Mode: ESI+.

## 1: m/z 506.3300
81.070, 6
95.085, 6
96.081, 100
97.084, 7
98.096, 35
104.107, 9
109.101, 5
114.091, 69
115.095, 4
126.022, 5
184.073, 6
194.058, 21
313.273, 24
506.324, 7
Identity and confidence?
Small ions: 109.101 C8H13+, 104.107 C5H14NO+, 98.096 C6H12N+, 96.081 C6H10N+, 95.085 C7H11+, 81.070 C6H9+. Ranked ion formulas (unconfirmed): C29H48NO4S+ (score 0.46, explains 87%); C25H48NO9+ (score 0.11, explains 84%). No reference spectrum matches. Eluted at 316 s.

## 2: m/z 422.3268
81.070, 30 [C6H9+]
95.085, 33 [C7H11+]
109.101, 32 [C8H13+]
119.086, 35 [C9H11+]
145.101, 51 [C11H13+]
215.179, 46 [C16H23+]
309.257, 100 [C23H33+]
310.261, 26
313.251, 27 [C22H33O+]
337.252, 30 [C24H33O+ loss of CH11NO3]
355.263, 74 [C24H35O2+ loss of CH9NO2]
359.258, 34 [C23H35O3+ loss of C2H9NO]
373.274, 65 [C24H37O3+ loss of CH7NO]
405.301, 52 [C25H41O4+ loss of NH3]
Identity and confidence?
[M+NH4]+ of C25H40O4; probably methyl (3alpha)-3-hydroxy-12-oxocholan-24-oate, COC(=O)CCC(C)C1CCC2C3CCC4CC(O)CCC4(C)C3CC(=O)C12C or a near isomer. Class: Steroids and steroid derivatives. Eluted at 319 s.
Chance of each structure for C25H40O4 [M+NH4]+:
- methyl (3alpha)-3-hydroxy-12-oxocholan-24-oate, COC(=O)CCC(C)C1CCC2C3CCC4CC(O)CCC4(C)C3CC(=O)C12C: 0.35
- COC1CCC2(C)C(CCC3C2CC(=O)C2(C)C(C(C)CCC(=O)O)CCC32)C1: 0.09
- COC(=O)CCC(C)C1CCC2C3CCC4CCCCC4(C)C3C(O)C(=O)C12C: 0.03
- something else: 0.53

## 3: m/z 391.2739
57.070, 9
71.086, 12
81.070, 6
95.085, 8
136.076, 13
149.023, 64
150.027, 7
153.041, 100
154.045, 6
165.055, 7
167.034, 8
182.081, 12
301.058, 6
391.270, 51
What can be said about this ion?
Small ions: 95.085 C7H11+, 81.070 C6H9+, 71.086 C5H11+, 57.070 C4H9+. Ranked ion formulas (unconfirmed): C18H39N4O3S+ (score 0.12, explains 75%). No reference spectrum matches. Eluted at 322 s.

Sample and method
Sample origin: Mus musculus
Mass spectrometer: Q Exactive
Treatment: air (control)
Time: age 14 weeks
Health: healthy
Material: feces
Genotype: Ldlr knockout
Method: RPLC positive mode Q Exactive
Medium: high-fat diet
Data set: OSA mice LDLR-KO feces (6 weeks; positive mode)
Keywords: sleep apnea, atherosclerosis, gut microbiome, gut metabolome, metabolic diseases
